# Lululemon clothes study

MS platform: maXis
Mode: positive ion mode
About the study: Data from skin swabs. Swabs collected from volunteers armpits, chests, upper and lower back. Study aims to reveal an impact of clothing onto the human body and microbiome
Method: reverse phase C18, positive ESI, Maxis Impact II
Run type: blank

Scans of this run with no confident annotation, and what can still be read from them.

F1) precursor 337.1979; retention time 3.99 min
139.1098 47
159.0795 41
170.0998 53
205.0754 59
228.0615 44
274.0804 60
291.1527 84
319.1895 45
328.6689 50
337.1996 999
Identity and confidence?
Tentative composition C15H25N6O3+. A better scan would help confirm this.

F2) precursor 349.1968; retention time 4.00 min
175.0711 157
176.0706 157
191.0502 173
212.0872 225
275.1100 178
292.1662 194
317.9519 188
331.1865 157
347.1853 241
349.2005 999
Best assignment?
Tentative composition C20H29O5+. A better scan would help confirm this. Some main peaks are unassigned, so the spectrum may be mixed.

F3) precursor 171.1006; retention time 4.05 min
79.0557 121 C6H7+ (loss of C3H8O3)
93.0714 139 C7H9+ (loss of C2H6O3)
99.0423 361 C5H7O2+ (loss of C4H8O)
105.0340 118 C7H5O+ (loss of C2H10O2)
107.0866 170 C8H11+ (loss of CH2O2 + H2O)
111.0456 260 C6H7O2+ (loss of C3H8O)
111.0666 135
125.0976 198 C8H13O+ (loss of CH2O2)
135.0795 198 C9H11O+ (loss of 2 H2O)
171.1003 999 precursor
Best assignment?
Tentative composition C9H15O3+. Estimated probability 0.80.
Ranked candidates for C9H14O3 [M+H]+: 5-[(1R)-1-hydroxybutyl]-3-methylideneoxolan-2-one, C=C1CC(C(O)CCC)OC1=O, p=0.05; 2-(1-hydroxypropyl)-3,4-dimethyl-2H-furan-5-one, CCC(O)C1OC(=O)C(C)=C1C, p=0.05; 2-(1-hydroxypropan-2-yl)-3,4-dimethyl-2H-furan-5-one, CC1=C(C)C(C(C)CO)OC1=O, p=0.04; something else, p=0.86

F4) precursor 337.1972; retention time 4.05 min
105.0666 128 C3H9N2O2+
121.1049 115
127.0338 124
127.0765 149 C7H11O2+
156.1371 124
179.0748 120
191.1495 141 C7H19N4O2+ (loss of C8H6N2O)
251.0996 192
335.1799 213
337.1987 999 precursor
Best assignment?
Tentative composition C15H25N6O3+. A better scan would help confirm this. Estimated probability 0.71.

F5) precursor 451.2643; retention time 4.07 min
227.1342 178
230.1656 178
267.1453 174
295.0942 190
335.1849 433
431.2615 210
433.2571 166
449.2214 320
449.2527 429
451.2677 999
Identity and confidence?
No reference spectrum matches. No formula scored well. Precursor loses H2O to 433.2571, HF to 431.2615.

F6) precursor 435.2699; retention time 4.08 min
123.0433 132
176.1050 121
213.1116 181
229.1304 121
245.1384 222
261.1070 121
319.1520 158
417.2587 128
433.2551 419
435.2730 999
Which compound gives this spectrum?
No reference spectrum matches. Ranked ion formulas (unconfirmed): C20H39N2O8+, score 0.52. The first would be C20H38N2O8 as [M+H]+. Assuming C20H39N2O8+: main product ions: 417.2587 C20H37N2O7+, 319.1520 C13H23N2O7+, 261.1070 C10H17N2O6+, 245.1384 C12H21O5+, 213.1116 C11H17O4+, 123.0433 C7H7O2+. Precursor loses H2O to 417.2587.

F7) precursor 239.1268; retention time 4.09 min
105.0322 319 C7H5O+ (loss of C6H14O3)
106.0322 66
117.0899 255 C6H13O2+ (loss of C7H6O2)
123.0455 71 C7H7O2+ (loss of C6H12O2)
163.0753 999 C10H11O2+ (loss of C3H8O2)
164.0811 115
193.2032 66
205.1200 62
207.0822 64
239.1244 125
Best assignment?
Likely formula C13H18O4 ([M+H]+, ion C13H19O4+). A better scan would help confirm this. Estimated probability 0.91.
Ranked candidates for C13H18O4 [M+H]+: 1-(2-hydroxypropoxy)propan-2-yl benzoate, CC(O)COCC(C)OC(=O)c1ccccc1, p=0.34; 1-(1-hydroxypropan-2-yloxy)propan-2-yl benzoate, CC(CO)OCC(C)OC(=O)c1ccccc1, p=0.08; something else, p=0.58

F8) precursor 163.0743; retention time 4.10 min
105.0340 999 C7H5O+ (loss of C3H6O)
105.0543 222
106.0384 148
126.9910 278
163.0747 740 precursor
What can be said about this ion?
Tentative composition C10H11O2+. Estimated probability 0.54.
Ranked candidates for C10H10O2 [M+H]+: Benzoylacetone, CC(=O)CC(=O)c1ccccc1, p=0.30; Allyl benzoate, C=CCOC(=O)c1ccccc1, p=0.04; something else, p=0.66

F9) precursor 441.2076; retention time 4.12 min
192.0947 82
233.1031 77 C10H17O6+
261.1052 144
279.0812 69 C12H16NaO6+ (loss of C8H18O3)
290.1204 75
301.0948 107 C13H17O8+ (loss of C7H17NaO)
351.0683 73
422.1937 79
423.2378 84
441.2106 999 precursor
Identity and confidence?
Composition C20H34NaO9+; not identified further. This ion alone may not settle the call. Estimated probability 0.95.

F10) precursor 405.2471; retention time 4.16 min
125.0955 165 C8H13O+
189.1135 143 C9H17O4+
217.1410 308 C11H21O4+ (loss of C9H16O4)
227.1317 278
245.1401 165 C12H21O5+ (loss of C8H16O3)
387.2388 999 C20H35O7+ (loss of H2O)
388.2433 349
403.1692 225
403.2069 263
405.2413 195
What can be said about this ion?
Tentative composition C20H37O8+.

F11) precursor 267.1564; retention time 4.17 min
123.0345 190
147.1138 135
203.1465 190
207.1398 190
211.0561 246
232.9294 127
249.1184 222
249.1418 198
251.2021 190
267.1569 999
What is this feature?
Composition C15H23O4+; not identified further. A better scan would help confirm this.

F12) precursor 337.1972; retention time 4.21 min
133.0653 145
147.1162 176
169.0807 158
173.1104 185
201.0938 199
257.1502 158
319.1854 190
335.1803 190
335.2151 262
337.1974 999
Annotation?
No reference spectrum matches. No formula scored well. Precursor loses H2O to 319.1854.

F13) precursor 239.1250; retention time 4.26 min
96.0854 256
105.0338 534 C7H5O+ (loss of C6H14O3)
131.0695 194 C6H11O3+ (loss of C7H8O)
186.1031 201
193.0869 194 C11H13O3+ (loss of C2H6O)
204.1324 263
218.0242 209
230.1111 232
239.1253 999 precursor
Identity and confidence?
Likely formula C13H18O4 ([M+H]+, ion C13H19O4+). A better scan would help confirm this. Estimated probability 0.78.
Ranked candidates for C13H18O4 [M+H]+: 1-(2-hydroxypropoxy)propan-2-yl benzoate, CC(O)COCC(C)OC(=O)c1ccccc1, p=0.14; 1-(1-hydroxypropan-2-yloxy)propan-2-yl benzoate, CC(CO)OCC(C)OC(=O)c1ccccc1, p=0.07; 2-(2-hydroxypropoxy)propyl benzoate, CC(O)COC(C)COC(=O)c1ccccc1, p=0.06; 3-(3-hydroxypropoxy)propyl benzoate, O=C(OCCCOCCCO)c1ccccc1, p=0.04; 2-(1-hydroxypropan-2-yloxy)propyl benzoate, CC(CO)OC(C)COC(=O)c1ccccc1, p=0.03; something else, p=0.66

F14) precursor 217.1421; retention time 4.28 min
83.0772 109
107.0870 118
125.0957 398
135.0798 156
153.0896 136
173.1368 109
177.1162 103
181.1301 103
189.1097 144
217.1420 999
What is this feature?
Likely formula C11H20O4 ([M+H]+, ion C11H21O4+).

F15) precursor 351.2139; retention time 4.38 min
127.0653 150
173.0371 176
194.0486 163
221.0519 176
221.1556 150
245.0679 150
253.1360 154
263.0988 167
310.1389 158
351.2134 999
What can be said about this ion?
Tentative composition C20H31O5+. A better scan would help confirm this. Some main peaks are unassigned, so the spectrum may be mixed.

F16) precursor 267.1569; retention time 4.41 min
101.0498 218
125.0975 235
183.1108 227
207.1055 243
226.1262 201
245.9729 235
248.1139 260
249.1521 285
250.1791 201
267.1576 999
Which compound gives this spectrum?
Tentative composition C15H23O4+. A better scan would help confirm this. Some main peaks are unassigned, so the spectrum may be mixed.

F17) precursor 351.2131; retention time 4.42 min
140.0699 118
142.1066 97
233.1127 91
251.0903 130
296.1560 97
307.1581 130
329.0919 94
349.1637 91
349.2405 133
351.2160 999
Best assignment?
Tentative composition C20H31O5+. A better scan would help confirm this.

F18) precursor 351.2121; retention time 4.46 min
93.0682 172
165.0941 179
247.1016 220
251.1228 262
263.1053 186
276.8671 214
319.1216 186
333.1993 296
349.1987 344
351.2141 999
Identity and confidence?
Tentative composition C20H31O5+. A better scan would help confirm this.

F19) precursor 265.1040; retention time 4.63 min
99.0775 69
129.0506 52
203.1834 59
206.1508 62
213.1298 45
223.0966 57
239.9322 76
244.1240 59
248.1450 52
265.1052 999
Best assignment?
Tentative composition C12H18NaO5+. This ion alone may not settle the call.

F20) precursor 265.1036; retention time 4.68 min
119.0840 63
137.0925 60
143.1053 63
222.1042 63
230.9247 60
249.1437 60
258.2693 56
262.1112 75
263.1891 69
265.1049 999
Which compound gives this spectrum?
Tentative composition C12H18NaO5+. This ion alone may not settle the call.

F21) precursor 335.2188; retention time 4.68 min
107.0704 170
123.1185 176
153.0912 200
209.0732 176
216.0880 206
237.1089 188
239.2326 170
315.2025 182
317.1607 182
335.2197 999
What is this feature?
Tentative composition C20H31O4+. A better scan would help confirm this. Some main peaks are unassigned, so the spectrum may be mixed.

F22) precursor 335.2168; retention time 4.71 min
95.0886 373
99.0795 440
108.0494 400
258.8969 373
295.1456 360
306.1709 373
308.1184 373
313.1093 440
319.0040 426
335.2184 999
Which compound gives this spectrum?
Tentative composition C18H32NaO4+. This ion alone may not settle the call. Some main peaks are unassigned, so the spectrum may be mixed.

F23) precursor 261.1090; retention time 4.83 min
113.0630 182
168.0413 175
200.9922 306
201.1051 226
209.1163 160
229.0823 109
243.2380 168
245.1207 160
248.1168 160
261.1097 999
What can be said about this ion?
Tentative composition C13H18NaO4+. This ion alone may not settle the call.

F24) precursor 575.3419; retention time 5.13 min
171.1008 409 C9H15O3+
189.1112 582 C9H17O4+
227.1286 999 C12H19O4+
245.1391 394 C12H21O5+
369.2268 726 C20H33O6+
387.2402 906 C20H35O7+ (loss of C9H16O4)
388.2399 444
415.2331 662 C21H35O8+ (loss of C8H16O3)
539.3223 419 C29H47O9+ (loss of 2 H2O)
557.3289 929 C29H49O10+ (loss of H2O)
What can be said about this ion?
Tentative composition C29H51O11+.

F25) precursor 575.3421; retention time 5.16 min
189.1128 700 C9H17O4+
227.1289 999 C12H19O4+
245.1378 517 C12H21O5+
387.2396 645 C20H35O7+ (loss of C9H16O4)
388.2399 572
397.2227 431 C21H33O7+ (loss of C8H18O4)
415.2346 491 C21H35O8+ (loss of C8H16O3)
539.3191 380 C29H47O9+ (loss of 2 H2O)
540.3259 427
557.3301 943 C29H49O10+ (loss of H2O)
Best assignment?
Likely formula C29H50O11 ([M+H]+, ion C29H51O11+). Likely class: Glycerolipids. Estimated probability 0.89.

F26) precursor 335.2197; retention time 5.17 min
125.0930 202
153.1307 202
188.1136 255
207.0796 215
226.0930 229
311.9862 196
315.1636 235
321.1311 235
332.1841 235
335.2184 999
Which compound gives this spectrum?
Tentative composition C18H32NaO4+. This spectrum alone may not be enough to confirm it. Some main peaks are unassigned, so the spectrum may be mixed.

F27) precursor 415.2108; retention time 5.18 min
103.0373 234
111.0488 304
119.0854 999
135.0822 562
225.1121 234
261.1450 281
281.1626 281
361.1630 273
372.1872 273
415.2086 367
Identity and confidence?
Tentatively Dimethyldibenzylidene sorbitol, Cc1ccc(C2OC3COC(c4ccc(C)c(C)c4)OC3C(C(O)CO)O2)cc1C or a related isomer (C24H30O6, [M+H]+). Some main peaks are unassigned, so the spectrum may be mixed.

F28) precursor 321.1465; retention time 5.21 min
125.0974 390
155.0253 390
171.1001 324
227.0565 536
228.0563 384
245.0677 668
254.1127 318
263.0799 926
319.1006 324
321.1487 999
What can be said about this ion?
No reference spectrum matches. No formula scored well.

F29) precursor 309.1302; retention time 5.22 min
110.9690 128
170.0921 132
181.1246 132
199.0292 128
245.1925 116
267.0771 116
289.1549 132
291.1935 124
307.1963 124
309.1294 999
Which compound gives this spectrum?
Tentative composition C14H22NaO6+. This ion alone may not settle the call.

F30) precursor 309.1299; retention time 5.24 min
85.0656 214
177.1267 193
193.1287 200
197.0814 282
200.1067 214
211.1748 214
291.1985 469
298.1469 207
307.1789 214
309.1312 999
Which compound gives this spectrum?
Composition C14H22NaO6+; not identified further. This ion alone may not settle the call.

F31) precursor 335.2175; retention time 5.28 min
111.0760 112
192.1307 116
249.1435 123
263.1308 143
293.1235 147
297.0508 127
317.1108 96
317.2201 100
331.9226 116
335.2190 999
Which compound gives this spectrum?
Tentative composition C18H32NaO4+. This ion alone may not settle the call.

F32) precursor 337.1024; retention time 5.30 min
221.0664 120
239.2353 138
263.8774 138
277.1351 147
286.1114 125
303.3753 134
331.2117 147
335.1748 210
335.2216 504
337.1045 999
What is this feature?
Tentative composition C18H18NaO5+. This ion alone may not settle the call.

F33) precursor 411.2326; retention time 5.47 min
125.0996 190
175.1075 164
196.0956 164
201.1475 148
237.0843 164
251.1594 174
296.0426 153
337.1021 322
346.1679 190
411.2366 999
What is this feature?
Composition C20H36NaO7+; not identified further. This ion alone may not settle the call. Some main peaks are unassigned, so the spectrum may be mixed.

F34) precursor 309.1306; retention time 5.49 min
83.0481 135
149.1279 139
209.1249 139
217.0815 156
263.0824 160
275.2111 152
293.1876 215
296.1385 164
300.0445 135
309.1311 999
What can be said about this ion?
Tentative composition C14H22NaO6+. This ion alone may not settle the call.
